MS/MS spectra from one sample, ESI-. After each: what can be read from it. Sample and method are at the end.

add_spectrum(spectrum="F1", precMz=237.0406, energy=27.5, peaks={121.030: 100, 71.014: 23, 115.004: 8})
Tentatively 2-(benzoyloxy)butanedioic acid, O=C(O)CC(OC(=O)c1ccccc1)C(=O)O (C11H10O6, [M-H]-). Class: Benzene and substituted derivatives. Confidence 0.70.
Candidates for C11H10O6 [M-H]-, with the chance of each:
  2-(benzoyloxy)butanedioic acid, O=C(O)CC(OC(=O)c1ccccc1)C(=O)O 0.70
  not listed 0.30
Peaks:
  71.014 C3H3O2-
  115.004 C4H3O4-
  121.030 C7H5O2-

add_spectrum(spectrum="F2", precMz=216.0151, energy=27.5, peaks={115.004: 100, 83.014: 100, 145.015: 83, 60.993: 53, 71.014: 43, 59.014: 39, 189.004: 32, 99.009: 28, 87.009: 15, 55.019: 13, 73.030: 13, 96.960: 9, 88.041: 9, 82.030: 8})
Ion C7H6NO7-, likely [M-H]- of C7H7NO7; structure open. Confidence 0.86.
Peaks:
  55.019 C3H3O-
  59.014 C2H3O2-
  60.993 CHO3-
  71.014 C3H3O2-
  82.030 C4H4NO-
  83.014 C4H3O2-
  87.009 C3H3O3-
  99.009 C4H3O3-
  115.004 C4H3O4-
  145.015 C5H5O5-
  189.004 C6H5O7-

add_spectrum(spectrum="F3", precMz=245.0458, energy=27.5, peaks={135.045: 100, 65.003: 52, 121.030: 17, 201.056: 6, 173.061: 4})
Ion C13H9O5-, likely [M-H]- of C13H10O5; structure open.

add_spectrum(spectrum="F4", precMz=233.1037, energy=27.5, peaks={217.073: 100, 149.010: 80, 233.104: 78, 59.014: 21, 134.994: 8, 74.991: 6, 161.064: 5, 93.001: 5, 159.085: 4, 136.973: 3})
Low-mass fragments fit 59.014 C2H3O2-. Formula candidates: C11H21OS2- (60% of fragment height). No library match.

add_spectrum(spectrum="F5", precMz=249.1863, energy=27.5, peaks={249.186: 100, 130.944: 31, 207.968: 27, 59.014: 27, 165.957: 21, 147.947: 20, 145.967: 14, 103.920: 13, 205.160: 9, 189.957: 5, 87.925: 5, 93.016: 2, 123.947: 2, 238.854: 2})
Low-mass fragments fit 59.014 C2H3O2-. No confident formula. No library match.

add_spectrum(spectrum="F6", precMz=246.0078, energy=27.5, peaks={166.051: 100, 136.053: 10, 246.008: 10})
Ion C8H8NO6S-, likely [M-H]- of C8H9NO6S; structure open. Confidence 0.89.
Candidates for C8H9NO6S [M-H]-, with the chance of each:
  [5-(2-aminoacetyl)-2-hydroxyphenyl] hydrogen sulfate, NCC(=O)c1ccc(O)c(OS(=O)(=O)O)c1 0.26
  Cc1cc(C)c([N+](=O)[O-])c(OS(=O)(=O)O)c1 (in silico) 0.03
  not listed 0.71
Peaks:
  166.051 C8H8NO3-
  246.008 C8H8NO6S- (precursor)

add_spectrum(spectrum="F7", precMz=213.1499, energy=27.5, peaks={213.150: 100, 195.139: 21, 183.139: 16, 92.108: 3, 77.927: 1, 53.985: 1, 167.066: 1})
Precursor loses H2O to 195.139, CH2O to 183.139. Formula candidates: C12H21O3- (64% of fragment height). If right, neutral C12H22O3, [M-H]-. If C12H21O3-: peaks explained: 195.139 C12H19O2-, 183.139 C11H19O2-. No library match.

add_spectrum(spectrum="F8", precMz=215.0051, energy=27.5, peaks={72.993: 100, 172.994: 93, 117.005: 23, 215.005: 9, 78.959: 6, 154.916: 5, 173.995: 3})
Precursor loses C2H2O to 172.994. Formula candidates: C5H11O5S2- (64% of fragment height). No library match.

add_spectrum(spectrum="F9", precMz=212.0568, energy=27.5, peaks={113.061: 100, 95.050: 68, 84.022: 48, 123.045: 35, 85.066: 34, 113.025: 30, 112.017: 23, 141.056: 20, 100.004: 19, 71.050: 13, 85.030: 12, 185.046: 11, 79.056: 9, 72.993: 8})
Tentative composition C9H10NO5-. Confidence 0.88.
Candidates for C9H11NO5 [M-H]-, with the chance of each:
  2-[4-(carboxymethyl)-5-cyanooxolan-3-yl]acetic acid, N#CC1OCC(CC(=O)O)C1CC(=O)O 0.11
  not listed 0.89
Peaks:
  71.050 C4H7O-
  72.993 C2HO3-
  79.056 C6H7-
  85.030 C4H5O2-
  95.050 C6H7O-
  100.004 C3H2NO3-
  112.017 C5H4O3-•
  113.025 C5H5O3-
  113.061 C6H9O2-
  123.045 C7H7O2-
  141.056 C7H9O3-
  185.046 C8H9O5-

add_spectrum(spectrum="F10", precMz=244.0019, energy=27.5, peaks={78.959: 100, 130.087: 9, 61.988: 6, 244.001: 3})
Formula candidates: C9H7ClNO5- (68% of fragment height). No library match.

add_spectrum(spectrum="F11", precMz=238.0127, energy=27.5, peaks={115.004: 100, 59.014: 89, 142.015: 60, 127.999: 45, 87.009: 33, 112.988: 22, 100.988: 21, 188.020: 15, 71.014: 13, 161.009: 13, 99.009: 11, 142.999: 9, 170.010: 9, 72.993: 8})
Low-mass fragments fit 170.010 C6H4NO5-, 142.999 C5H3O5-, 142.015 C5H4NO4-, 115.004 C4H3O4-, 99.009 C4H3O3-, 87.009 C3H3O3-, 72.993 C2HO3-, 71.014 C3H3O2-, 59.014 C2H3O2-. Formula candidates: C7H9ClNO6- (97% of fragment height). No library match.

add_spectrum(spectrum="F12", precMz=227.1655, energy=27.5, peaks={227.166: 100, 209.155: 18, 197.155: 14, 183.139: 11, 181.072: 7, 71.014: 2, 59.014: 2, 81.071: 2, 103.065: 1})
Tentatively the lipid FA 13:1;O (C13H24O3, [M-H]-). Confidence 0.57.
Peaks:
  59.014 C2H3O2-
  71.014 C3H3O2-
  81.071 C6H9-
  183.139 C11H19O2-
  197.155 C12H21O2-
  209.155 C13H21O2-
  227.166 C13H23O3- (precursor)

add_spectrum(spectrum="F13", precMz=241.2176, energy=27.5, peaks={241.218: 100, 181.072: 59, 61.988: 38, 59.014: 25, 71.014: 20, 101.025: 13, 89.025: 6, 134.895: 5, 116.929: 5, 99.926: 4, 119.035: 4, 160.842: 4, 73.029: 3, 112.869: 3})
Low-mass fragments fit 73.029 C3H5O2-, 71.014 C3H3O2-, 59.014 C2H3O2-. No confident formula. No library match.

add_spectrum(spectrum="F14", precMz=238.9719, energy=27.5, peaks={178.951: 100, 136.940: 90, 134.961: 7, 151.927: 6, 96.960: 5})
Reads as inorganic or metal-containing ion. Confidence 0.80.

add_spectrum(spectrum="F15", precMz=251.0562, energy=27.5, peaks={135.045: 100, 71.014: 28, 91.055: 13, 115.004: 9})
Tentatively 2-(4-methylbenzoyl)oxybutanedioic acid, Cc1ccc(C(=O)OC(CC(=O)O)C(=O)O)cc1 or a related isomer (C12H12O6, [M-H]-). Class: Benzene and substituted derivatives. Confidence 0.51.
Candidates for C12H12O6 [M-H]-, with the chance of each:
  2-(4-methylbenzoyl)oxybutanedioic acid, Cc1ccc(C(=O)OC(CC(=O)O)C(=O)O)cc1 0.41
  not listed 0.59
Peaks:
  71.014 C3H3O2-
  91.055 C7H7-
  115.004 C4H3O4-
  135.045 C8H7O2-

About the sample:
Organism listed for the study: Prunus persica
Mass spectrometer: Q Exactive
Title: Reference metabolome of Prunus persica, several tissues, redundant spectra removed
